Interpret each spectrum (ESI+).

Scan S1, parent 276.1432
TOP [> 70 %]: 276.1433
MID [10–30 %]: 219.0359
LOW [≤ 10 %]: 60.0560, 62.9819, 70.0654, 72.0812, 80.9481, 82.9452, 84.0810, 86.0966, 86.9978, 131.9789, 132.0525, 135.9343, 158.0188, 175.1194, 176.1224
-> The ion is C11H19N5NaO2+. This ion alone may not settle the call. Elutes at 0.3 min.

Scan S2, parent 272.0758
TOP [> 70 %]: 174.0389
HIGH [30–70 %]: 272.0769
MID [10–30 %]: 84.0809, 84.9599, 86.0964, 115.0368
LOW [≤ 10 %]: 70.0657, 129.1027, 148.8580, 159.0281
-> Ion formula probably C10H11N5NaO3+. Confidence 0.57. Elutes at 0.8 min.
Candidates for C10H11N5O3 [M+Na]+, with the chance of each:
- Nc1nc2c(ncn2C2C=CC(CO)O2)c(=O)[nH]1 (18%)
- 4-oxo-N-(6-oxo-1,7-dihydropurin-2-yl)pentanamide, CC(=O)CCC(=O)Nc1nc2nc[nH]c2c(=O)[nH]1 (4%)
- something else (78%)
Peak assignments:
- 70.0657: C4H8N+
- 159.0281: C5H4N4NaO+
- 174.0389: C5H5N5NaO+
- 272.0769: C10H11N5NaO3+ precursor

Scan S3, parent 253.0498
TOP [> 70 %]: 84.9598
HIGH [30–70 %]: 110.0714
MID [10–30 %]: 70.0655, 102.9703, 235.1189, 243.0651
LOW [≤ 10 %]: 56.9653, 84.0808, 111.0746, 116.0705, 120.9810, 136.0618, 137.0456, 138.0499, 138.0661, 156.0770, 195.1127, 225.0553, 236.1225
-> Low-mass fragments fit 137.0456 C5H5N4O+, 116.0705 C5H10NO2+, 110.0714 C5H8N3+, 70.0655 C4H8N+. No confident formula. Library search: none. Elutes at 0.5 min.

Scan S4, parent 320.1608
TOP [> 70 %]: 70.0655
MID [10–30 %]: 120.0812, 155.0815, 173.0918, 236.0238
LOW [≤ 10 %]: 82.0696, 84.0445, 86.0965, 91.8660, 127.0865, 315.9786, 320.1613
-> [M+H]+ of C16H21N3O4; a weak lead is Pro-Gly-Phe, O=C(CNC(=O)C1CCCN1)NC(Cc1ccccc1)C(=O)O or something close to it. Likely class: Polypeptides. Confidence 0.66. Elutes at 1.8 min.
Candidates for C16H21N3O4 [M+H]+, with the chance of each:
- Pro-Gly-Phe, O=C(CNC(=O)C1CCCN1)NC(Cc1ccccc1)C(=O)O (66%)
- something else (34%)
Peak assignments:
- 70.0655: C4H8N+
- 84.0445: C4H6NO+
- 86.0965: C5H12N+
- 120.0812: C8H10N+
- 127.0865: C6H11N2O+
- 155.0815: C7H11N2O2+
- 173.0918: C7H13N2O3+
- 320.1613: C16H22N3O4+ precursor

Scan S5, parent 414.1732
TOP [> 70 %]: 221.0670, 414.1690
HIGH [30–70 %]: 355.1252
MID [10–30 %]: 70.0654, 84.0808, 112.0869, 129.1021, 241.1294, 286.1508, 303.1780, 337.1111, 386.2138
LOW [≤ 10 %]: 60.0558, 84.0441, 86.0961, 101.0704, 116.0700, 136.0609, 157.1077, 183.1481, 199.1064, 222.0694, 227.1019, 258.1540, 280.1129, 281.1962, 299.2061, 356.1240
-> Low-mass fragments fit 129.1021 C6H13N2O+, 112.0869 C5H10N3+, 86.0961 C5H12N+, 84.0808 C5H10N+, 84.0441 C4H6NO+, 70.0654 C4H8N+. No confident formula. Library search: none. Elutes at 0.4 min.

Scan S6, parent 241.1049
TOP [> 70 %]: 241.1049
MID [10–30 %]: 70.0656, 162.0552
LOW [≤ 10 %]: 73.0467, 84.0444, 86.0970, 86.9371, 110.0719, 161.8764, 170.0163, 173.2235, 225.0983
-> Low-mass fragments fit 86.0970 C5H12N+, 84.0444 C4H6NO+, 70.0656 C4H8N+. No confident formula. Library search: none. Elutes at 0.8 min.

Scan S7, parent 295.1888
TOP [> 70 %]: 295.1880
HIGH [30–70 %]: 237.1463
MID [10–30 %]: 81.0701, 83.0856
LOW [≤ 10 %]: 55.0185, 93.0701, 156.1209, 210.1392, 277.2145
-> Low-mass fragments fit 93.0701 C7H9+, 83.0856 C6H11+, 81.0701 C6H9+. No confident formula. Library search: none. Elutes at 4.5 min.

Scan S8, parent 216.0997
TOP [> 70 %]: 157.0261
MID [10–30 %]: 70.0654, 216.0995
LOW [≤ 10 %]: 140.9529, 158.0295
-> C11H15NNaO2+; most likely C11H15NO2 as [M+Na]+. No structure assigned. Confidence 0.78. Elutes at 1.5 min.
Peak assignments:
- 70.0654: C4H8N+
- 157.0261: C8H6NaO2+
- 216.0995: C11H15NNaO2+ precursor

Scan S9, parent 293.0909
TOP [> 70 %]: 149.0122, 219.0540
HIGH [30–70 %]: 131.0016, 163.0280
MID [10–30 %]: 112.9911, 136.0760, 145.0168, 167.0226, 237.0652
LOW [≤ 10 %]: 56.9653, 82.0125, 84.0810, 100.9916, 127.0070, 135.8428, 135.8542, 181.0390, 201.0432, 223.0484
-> Likely metal adduct ion. Confidence 0.63. Elutes at 1.3 min.

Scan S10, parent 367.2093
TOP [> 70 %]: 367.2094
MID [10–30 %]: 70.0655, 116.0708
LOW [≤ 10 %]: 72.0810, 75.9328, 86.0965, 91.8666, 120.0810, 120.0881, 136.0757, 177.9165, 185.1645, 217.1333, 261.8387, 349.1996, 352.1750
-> Mass differences fit H2O to 349.1996. Low-mass fragments fit 136.0757 C8H10NO+, 120.0810 C8H10N+, 116.0708 C5H10NO2+, 86.0965 C5H12N+, 72.0810 C4H10N+, 70.0655 C4H8N+. No confident formula. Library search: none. Elutes at 3.7 min.

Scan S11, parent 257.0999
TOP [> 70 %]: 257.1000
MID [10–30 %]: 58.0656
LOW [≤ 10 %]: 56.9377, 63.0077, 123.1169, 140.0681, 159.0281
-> Low-mass fragments fit 58.0656 C3H8N+. No confident formula. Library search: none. Elutes at 0.8 min.

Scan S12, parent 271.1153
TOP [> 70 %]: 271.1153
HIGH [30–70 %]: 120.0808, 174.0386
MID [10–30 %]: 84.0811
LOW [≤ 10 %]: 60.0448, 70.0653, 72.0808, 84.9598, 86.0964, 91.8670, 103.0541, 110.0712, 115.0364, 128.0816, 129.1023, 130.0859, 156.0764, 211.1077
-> Low-mass fragments fit 130.0859 C6H12NO2+, 129.1023 C6H13N2O+, 128.0816 C5H10N3O+, 120.0808 C8H10N+, 110.0712 C5H8N3+, 103.0541 C8H7+, 86.0964 C5H12N+, 84.0811 C5H10N+, 72.0808 C4H10N+, 70.0653 C4H8N+, 60.0448 C2H6NO+. Tentative formulas, best first: C9H15N6O4+ (score 0.40, explains 80%). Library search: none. Elutes at 0.7 min.

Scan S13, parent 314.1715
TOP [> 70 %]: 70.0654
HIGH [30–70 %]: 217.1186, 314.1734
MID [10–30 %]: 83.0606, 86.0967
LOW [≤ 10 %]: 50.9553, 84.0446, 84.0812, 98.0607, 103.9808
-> [M+H]+ of C14H23N3O5; a weak lead is Pro-Pro-Thr, CC(O)C(NC(=O)C1CCCN1C(=O)C1CCCN1)C(=O)O or something close to it. Likely class: Polypeptides. This scan alone may not settle the call. Confidence 0.61. Elutes at 2.1 min.
Candidates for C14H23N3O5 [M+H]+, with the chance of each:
- Pro-Pro-Thr, CC(O)C(NC(=O)C1CCCN1C(=O)C1CCCN1)C(=O)O (61%)
- something else (39%)
Peak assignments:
- 70.0654: C4H8N+
- 83.0606: C4H7N2+
- 84.0446: C4H6NO+
- 84.0812: C5H10N+
- 86.0967: C5H12N+
- 98.0607: C5H8NO+
- 217.1186: C9H17N2O4+
- 314.1734: C14H24N3O5+ precursor

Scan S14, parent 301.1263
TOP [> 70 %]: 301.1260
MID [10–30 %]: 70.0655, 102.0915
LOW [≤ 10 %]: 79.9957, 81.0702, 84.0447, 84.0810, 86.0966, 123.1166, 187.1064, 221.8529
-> Low-mass fragments fit 123.1166 C9H15+, 102.0915 C5H12NO+, 86.0966 C5H12N+, 84.0810 C5H10N+, 84.0447 C4H6NO+, 81.0702 C6H9+, 70.0655 C4H8N+. No confident formula. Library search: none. Elutes at 0.7 min.

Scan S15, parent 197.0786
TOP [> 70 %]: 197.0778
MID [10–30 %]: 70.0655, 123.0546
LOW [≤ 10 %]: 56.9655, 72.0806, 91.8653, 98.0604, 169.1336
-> No confident formula. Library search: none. Elutes at 0.7 min.

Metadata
Organism or sample type: Pseudomonas psychrophila
Mass spectrometer: Q Exactive
Preparation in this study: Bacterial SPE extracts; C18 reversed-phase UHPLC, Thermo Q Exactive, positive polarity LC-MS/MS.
Study design: Extracts of Pseudomonas psychrophila isolates from cheese were profiled by untargeted LC-MS/MS. Some cultures were grown with added iron (3 mM Fe), alongside blanks and standard mixes.
Method: C18 RP, positive, Q Exactive
Title: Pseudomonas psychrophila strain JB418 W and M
